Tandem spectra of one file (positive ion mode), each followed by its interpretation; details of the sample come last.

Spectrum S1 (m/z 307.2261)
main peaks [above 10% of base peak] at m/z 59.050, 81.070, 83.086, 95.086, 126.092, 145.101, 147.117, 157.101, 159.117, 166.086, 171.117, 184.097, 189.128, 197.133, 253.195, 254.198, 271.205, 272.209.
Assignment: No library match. No formula scored well. Mass differences fit 2 H2O to 271.205, 3 H2O to 253.195. Fragments with one fitting formula: 159.117 C12H15+, 147.117 C11H15+, 145.101 C11H13+, 95.086 C7H11+, 83.086 C6H11+, 81.070 C6H9+, 59.050 C3H7O+. RT = 2.9 min

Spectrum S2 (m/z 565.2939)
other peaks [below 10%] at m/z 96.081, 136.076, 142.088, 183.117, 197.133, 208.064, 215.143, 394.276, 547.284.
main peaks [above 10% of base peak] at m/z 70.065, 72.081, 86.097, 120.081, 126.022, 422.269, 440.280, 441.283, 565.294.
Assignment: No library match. Formula candidates: C29H45N2O7S+ 0.41. Mass differences fit H2O to 547.284. Fragments with one fitting formula: 136.076 C8H10NO+, 120.081 C8H10N+, 96.081 C6H10N+, 86.097 C5H12N+, 72.081 C4H10N+, 70.065 C4H8N+. Possible markers: 120.081 (phenylalanine immonium), 86.097 (leucine or isoleucine immonium), 70.065 (proline immonium). RT = 2.9 min

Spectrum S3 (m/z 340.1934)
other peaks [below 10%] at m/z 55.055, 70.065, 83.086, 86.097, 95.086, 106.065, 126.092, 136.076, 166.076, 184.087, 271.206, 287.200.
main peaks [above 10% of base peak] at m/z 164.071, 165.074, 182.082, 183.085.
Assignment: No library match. Formula candidates: C18H30NO3S+ 0.24. Fragments with one fitting formula: 136.076 C8H10NO+, 126.092 C7H12NO+. RT = 2.9 min

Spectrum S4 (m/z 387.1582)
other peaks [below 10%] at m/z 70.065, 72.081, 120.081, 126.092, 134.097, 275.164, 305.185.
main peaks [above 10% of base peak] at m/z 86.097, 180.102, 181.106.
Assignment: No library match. No formula scored well. Fragments with one fitting formula: 134.097 C9H12N+, 86.097 C5H12N+. RT = 2.9 min

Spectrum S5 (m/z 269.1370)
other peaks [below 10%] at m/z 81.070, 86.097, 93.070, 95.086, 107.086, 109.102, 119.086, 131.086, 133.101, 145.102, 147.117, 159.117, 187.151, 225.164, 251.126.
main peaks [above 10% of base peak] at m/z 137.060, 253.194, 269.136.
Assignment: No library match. No formula scored well. Mass differences fit H2O to 251.126. Fragments with one fitting formula: 159.117 C12H15+, 147.117 C11H15+, 145.102 C11H13+, 133.101 C10H13+, 131.086 C10H11+, 119.086 C9H11+, 109.102 C8H13+, 107.086 C8H11+, 95.086 C7H11+, 93.070 C7H9+, 86.097 C5H12N+, 81.070 C6H9+. RT = 2.9 min

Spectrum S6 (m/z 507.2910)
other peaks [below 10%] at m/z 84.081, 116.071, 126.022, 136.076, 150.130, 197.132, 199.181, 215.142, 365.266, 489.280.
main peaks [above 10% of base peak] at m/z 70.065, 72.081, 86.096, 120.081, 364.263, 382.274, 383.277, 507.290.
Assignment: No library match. No formula scored well. Mass differences fit H2O to 489.280. Fragments with one fitting formula: 136.076 C8H10NO+, 120.081 C8H10N+, 116.071 C5H10NO2+, 86.096 C5H12N+, 84.081 C5H10N+, 72.081 C4H10N+, 70.065 C4H8N+. Possible markers: 120.081 (phenylalanine immonium), 86.096 (leucine or isoleucine immonium), 84.081 (lysine or pipecolate immonium). RT = 2.9 min

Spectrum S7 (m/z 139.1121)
main peaks [above 10% of base peak] at m/z 55.055 [C4H7+ loss of C5H8O], 56.965, 67.055 [C5H7+ loss of C4H8O], 69.070 [C5H9+ loss of C4H6O], 74.097, 79.054 [C6H7+ loss of C3H8O], 81.070 [C6H9+ loss of C3H6O], 83.050 [C5H7O+ loss of C4H8], 93.070 [C7H9+ loss of C2H6O], 95.049 [C6H7O+ loss of C3H8], 95.086 [C7H11+ loss of C2H4O], 97.065 [C6H9O+ loss of C3H6], 97.102, 116.967, 116.974, 121.041, 121.101 [C9H13+ loss of H2O], 139.112 [precursor].
Assignment: Likely formula C9H14O ([M+H]+, ion C9H15O+). Estimated probability 0.73. RT = 2.9 min.
Structure candidates for C9H14O [M+H]+, most likely first: Trans,cis-2,6-Nonadienal, CCC=CCCC=CC=O (0.06) | 2-prop-2-enylcyclohexan-1-one, C=CCC1CCCCC1=O (0.04) | none of these (0.90)

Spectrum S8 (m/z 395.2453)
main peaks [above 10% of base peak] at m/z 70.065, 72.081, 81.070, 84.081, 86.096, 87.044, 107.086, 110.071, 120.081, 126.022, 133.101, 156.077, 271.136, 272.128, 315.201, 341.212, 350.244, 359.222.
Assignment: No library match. No formula scored well. Fragments with one fitting formula: 156.077 C6H10N3O2+, 133.101 C10H13+, 120.081 C8H10N+, 107.086 C8H11+, 87.044 C4H7O2+, 86.096 C5H12N+, 84.081 C5H10N+, 81.070 C6H9+, 72.081 C4H10N+, 70.065 C4H8N+. Possible markers: 120.081 (phenylalanine immonium), 86.096 (leucine or isoleucine immonium), 84.081 (lysine or pipecolate immonium). RT = 2.9 min

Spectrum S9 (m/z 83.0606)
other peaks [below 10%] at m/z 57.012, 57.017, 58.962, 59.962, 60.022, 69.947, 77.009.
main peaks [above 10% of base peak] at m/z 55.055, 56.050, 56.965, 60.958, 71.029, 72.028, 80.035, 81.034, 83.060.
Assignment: Composition C4H7N2+; not identified further. A better scan would help confirm this. Some main peaks are unassigned, so the spectrum may be mixed. RT = 2.9 min

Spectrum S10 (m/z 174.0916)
other peaks [below 10%] at m/z 91.055 [C7H7+ loss of C4H5NO], 105.071, 118.067, 119.087, 122.020, 129.070 [C10H9+ loss of CH3NO], 131.087, 133.103, 143.056, 145.054, 147.064, 147.119, 150.014, 152.061, 157.101.
main peaks [above 10% of base peak] at m/z 146.060 [C9H8NO+ loss of C2H4], 174.092 [precursor].
Assignment: Composition C11H12NO+; not identified further. A better scan would help confirm this. Estimated probability 0.97. RT = 2.9 min

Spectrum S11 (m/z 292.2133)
main peaks [above 10% of base peak] at m/z 69.070 [C5H9+], 71.049 [C4H7O+], 81.070 [C6H9+], 83.086 [C6H11+], 86.097 [C5H12N+], 93.070 [C7H9+ loss of C7H21NO5], 95.086 [C7H11+ loss of C7H19NO5], 99.044 [C5H7O2+ loss of C9H23NO3], 105.071, 107.086 [C8H11+ loss of C6H19NO5], 117.055 [C5H9O3+ loss of C9H21NO2], 119.086 [C9H11+ loss of C5H19NO5], 120.081 [C8H10N+ loss of C6H20O5], 123.081 [C8H11O+ loss of C6H19NO4], 133.101 [C10H13+ loss of C4H17NO5], 221.154 [C14H21O2+ loss of H9NO3], 275.205, 282.126.
Assignment: Best ion formula, uncertain: C14H30NO5+. This ion alone may not settle the call. Estimated probability 0.84. RT = 2.9 min

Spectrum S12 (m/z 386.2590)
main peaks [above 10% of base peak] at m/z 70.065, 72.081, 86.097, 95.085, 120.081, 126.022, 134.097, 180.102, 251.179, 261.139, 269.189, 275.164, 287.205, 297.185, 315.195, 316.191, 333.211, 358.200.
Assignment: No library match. No formula scored well. Fragments with one fitting formula: 134.097 C9H12N+, 120.081 C8H10N+, 95.085 C7H11+, 86.097 C5H12N+, 72.081 C4H10N+, 70.065 C4H8N+. Possible markers: 120.081 (phenylalanine immonium), 86.097 (leucine or isoleucine immonium), 70.065 (proline immonium). RT = 2.9 min

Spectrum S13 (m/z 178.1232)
other peaks [below 10%] at m/z 56.966, 59.050 [C3H7O+ loss of C8H9N], 59.074, 64.066, 81.071, 88.022, 105.071, 117.071 [C9H9+ loss of C2H7NO], 119.087, 120.054, 121.066, 133.103, 155.977, 161.097.
main peaks [above 10% of base peak] at m/z 58.066 [C3H8N+ loss of C8H8O], 91.054 [C7H7+ loss of C4H9NO], 119.049 [C8H7O+ loss of C3H9N], 178.123 [precursor].
Assignment: Likely formula C11H15NO ([M+H]+, ion C11H16NO+). A better scan would help confirm this. Estimated probability 0.90. RT = 3.0 min

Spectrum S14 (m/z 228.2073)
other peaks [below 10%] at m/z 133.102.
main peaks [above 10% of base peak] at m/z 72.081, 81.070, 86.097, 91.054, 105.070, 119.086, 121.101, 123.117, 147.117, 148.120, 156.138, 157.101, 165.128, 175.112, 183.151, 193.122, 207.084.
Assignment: Best ion formula, uncertain: C12H26N3O+. The call may need more than this one scan. RT = 3.0 min

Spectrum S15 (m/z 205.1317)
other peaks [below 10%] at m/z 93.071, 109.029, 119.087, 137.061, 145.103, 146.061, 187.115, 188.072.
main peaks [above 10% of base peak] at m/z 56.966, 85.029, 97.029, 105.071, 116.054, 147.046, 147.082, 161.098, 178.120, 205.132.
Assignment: Best ion formula, uncertain: C10H18N2NaO+. A better scan would help confirm this. RT = 3.0 min

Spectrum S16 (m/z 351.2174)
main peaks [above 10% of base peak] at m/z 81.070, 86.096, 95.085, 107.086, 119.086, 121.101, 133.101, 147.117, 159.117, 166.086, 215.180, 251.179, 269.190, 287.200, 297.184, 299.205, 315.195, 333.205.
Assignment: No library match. No formula scored well. Fragments with one fitting formula: 159.117 C12H15+, 147.117 C11H15+, 133.101 C10H13+, 121.101 C9H13+, 119.086 C9H11+, 107.086 C8H11+, 95.085 C7H11+, 86.096 C5H12N+, 81.070 C6H9+. Possible markers: 86.096 (leucine or isoleucine immonium). RT = 3.0 min

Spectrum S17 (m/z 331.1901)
main peaks [above 10% of base peak] at m/z 159.117 [C12H15+ loss of C8H12O4], 164.107, 180.102, 209.108, 210.113, 215.179 [C16H23+ loss of C4H4O4], 249.164 [C19H21+ loss of CH6O4], 251.179 [C19H23+ loss of CH4O4], 267.174 [C19H23O+ loss of CH2O2 + H2O], 268.177, 269.189 [C19H25O+ loss of CH2O3], 285.184 [C19H25O2+ loss of CH2O2], 295.169 [C20H23O2+ loss of 2 H2O], 297.184, 313.179 [C20H25O3+ loss of H2O], 314.154, 315.195, 331.189 [precursor].
Assignment: Composition C20H27O4+; not identified further. Estimated probability 0.99. RT = 3.0 min

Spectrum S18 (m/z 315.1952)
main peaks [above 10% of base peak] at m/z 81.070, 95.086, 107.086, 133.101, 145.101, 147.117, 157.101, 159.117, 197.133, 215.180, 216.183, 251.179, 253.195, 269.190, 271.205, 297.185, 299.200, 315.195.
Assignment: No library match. No formula scored well. Mass differences fit H2O to 297.185, CO2 to 271.205, CH2O2 to 269.190, CH2O2 + H2O to 251.179. Fragments with one fitting formula: 159.117 C12H15+, 157.101 C12H13+, 147.117 C11H15+, 145.101 C11H13+, 133.101 C10H13+, 107.086 C8H11+, 95.086 C7H11+, 81.070 C6H9+. RT = 3.0 min

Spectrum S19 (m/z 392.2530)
other peaks [below 10%] at m/z 57.070 [C4H9+], 70.065 [C4H8N+], 71.086 [C5H11+], 72.081 [C4H10N+], 87.100, 121.084, 150.027, 227.176 [C12H23N2O2+ loss of C9H11NO2], 234.168, 265.158 [C19H21O+ loss of C2H13N3O3], 331.189.
main peaks [above 10% of base peak] at m/z 86.097 [C5H12N+], 120.081 [C8H10N+], 149.023 [C8H5O3+], 199.181 [C11H23N2O+ loss of C10H11NO3], 224.092 [C11H14NO4+ loss of C10H20N2], 233.165 [C14H21N2O+ loss of C7H13NO3], 261.159 [C15H21N2O2+ loss of C6H13NO2].
Assignment: Tentatively Leu-Phe-Ile, CCC(C)C(NC(=O)C(Cc1ccccc1)NC(=O)C(N)CC(C)C)C(=O)O or a related isomer (C21H33N3O4, [M+H]+). Estimated probability 0.53. RT = 3.0 min.
Structure candidates for C21H33N3O4 [M+H]+, most likely first: Ile-Phe-Ile, CCC(C)C(N)C(=O)NC(Cc1ccccc1)C(=O)NC(C(=O)O)C(C)CC (0.09) | Leu-Phe-Ile, CCC(C)C(NC(=O)C(Cc1ccccc1)NC(=O)C(N)CC(C)C)C(=O)O (0.07) | Leu-Phe-Leu, CC(C)CC(N)C(=O)NC(Cc1ccccc1)C(=O)NC(CC(C)C)C(=O)O (0.05) | Ile-Phe-Leu, CCC(C)C(N)C(=O)NC(Cc1ccccc1)C(=O)NC(CC(C)C)C(=O)O (0.03) | none of these (0.76)

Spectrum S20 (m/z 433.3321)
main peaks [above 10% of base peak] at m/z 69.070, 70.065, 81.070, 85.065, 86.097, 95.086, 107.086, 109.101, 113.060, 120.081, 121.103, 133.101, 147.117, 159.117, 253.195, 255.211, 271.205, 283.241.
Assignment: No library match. No formula scored well. Fragments with one fitting formula: 159.117 C12H15+, 147.117 C11H15+, 133.101 C10H13+, 120.081 C8H10N+, 113.060 C6H9O2+, 109.101 C8H13+, 107.086 C8H11+, 95.086 C7H11+, 86.097 C5H12N+, 85.065 C5H9O+, 81.070 C6H9+, 70.065 C4H8N+, 69.070 C5H9+. Possible markers: 120.081 (phenylalanine immonium), 86.097 (leucine or isoleucine immonium), 70.065 (proline immonium). RT = 3.0 min

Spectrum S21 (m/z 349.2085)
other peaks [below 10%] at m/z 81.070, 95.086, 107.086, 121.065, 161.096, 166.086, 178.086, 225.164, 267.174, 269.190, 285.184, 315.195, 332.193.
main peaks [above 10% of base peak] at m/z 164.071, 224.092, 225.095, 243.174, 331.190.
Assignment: Likely calcium adduct ion: CaC16H37O3S+. Estimated probability 0.50. RT = 3.0 min

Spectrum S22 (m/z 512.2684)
other peaks [below 10%] at m/z 119.086 [C9H11+], 120.081 [C8H10N+], 199.149 [C15H19+], 227.143 [C16H19O+], 315.211 [C24H27+ loss of C2H15NO7S], 335.236 [C24H31O+ loss of C2H11NO6S], 353.248 [C24H33O2+ loss of C2H9NO5S], 477.251, 478.262.
main peaks [above 10% of base peak] at m/z 70.065 [C4H8N+], 72.081 [C4H10N+], 86.097 [C5H12N+], 126.022 [C2H8NO3S+], 209.133 [C16H17+], 210.136, 333.221 [C24H29O+ loss of C2H13NO6S], 351.232 [C24H31O2+ loss of C2H11NO5S], 476.247 [C26H38NO5S+ loss of 2 H2O].
Assignment: Likely formula C26H41NO7S ([M+H]+, ion C26H42NO7S+). Estimated probability 0.74. RT = 3.0 min.
Structure candidates for C26H41NO7S [M+H]+, most likely first: CC(CCC(=O)NCCS(=O)(=O)O)C1CCC2C3C(O)CC4=CC(=O)CCC4(C)C3CC(O)C12C (in silico) (0.11) | none of these (0.89)

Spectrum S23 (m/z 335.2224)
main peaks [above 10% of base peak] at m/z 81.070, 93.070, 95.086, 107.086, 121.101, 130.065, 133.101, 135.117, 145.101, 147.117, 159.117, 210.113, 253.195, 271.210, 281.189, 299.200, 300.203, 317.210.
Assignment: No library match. No formula scored well. Fragments with one fitting formula: 159.117 C12H15+, 147.117 C11H15+, 145.101 C11H13+, 135.117 C10H15+, 133.101 C10H13+, 130.065 C9H8N+, 121.101 C9H13+, 107.086 C8H11+, 95.086 C7H11+, 93.070 C7H9+, 81.070 C6H9+. Possible markers: 130.065 (indole methylene). RT = 3.0 min

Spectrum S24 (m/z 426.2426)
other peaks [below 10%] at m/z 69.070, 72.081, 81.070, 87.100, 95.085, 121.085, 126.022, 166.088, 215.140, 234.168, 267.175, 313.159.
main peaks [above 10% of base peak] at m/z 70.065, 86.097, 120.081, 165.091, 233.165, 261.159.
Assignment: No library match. Formula candidates: C21H36N3O4S+ 0.25. Fragments with one fitting formula: 120.081 C8H10N+, 86.097 C5H12N+, 81.070 C6H9+, 72.081 C4H10N+, 70.065 C4H8N+, 69.070 C5H9+. Possible markers: 120.081 (phenylalanine immonium), 86.097 (leucine or isoleucine immonium), 70.065 (proline immonium). RT = 3.1 min

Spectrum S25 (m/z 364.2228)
other peaks [below 10%] at m/z 86.096 [C5H12N+], 107.086 [C8H11+], 126.022, 149.080, 195.085, 219.138 [C14H19O2+ loss of C5H11N3O2], 274.163, 283.168, 291.169 [C16H23N2O3+ loss of C3H7NO], 302.156.
main peaks [above 10% of base peak] at m/z 148.076 [C9H10NO+], 166.086 [C9H12NO2+ loss of C10H18N2O2], 167.090, 194.082 [C10H12NO3+ loss of C9H18N2O], 273.159 [C16H21N2O2+ loss of C3H9NO2], 301.153, 319.164 [C17H23N2O4+ loss of C2H7N], 320.168.
Assignment: Best ion formula, uncertain: C19H30N3O4+. A better scan would help confirm this. Estimated probability 0.74. RT = 3.1 min

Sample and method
Source: Mus musculus
MS platform: Q-Exactive
Preparation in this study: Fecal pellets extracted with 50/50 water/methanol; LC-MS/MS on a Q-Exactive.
Sample: treatment: intermittent hypoxia (IHH); genotype: LDLR knockout; medium: high-fat diet; latitude and longitude as deposited: 32.84 N, 117.26 W; material: feces; cage: 9; setting: In chamber; extract: 50/50 water/methanol; time: collection 2; dose: 4 weeks
Study: Mouse Fecal Metabolites
Accession: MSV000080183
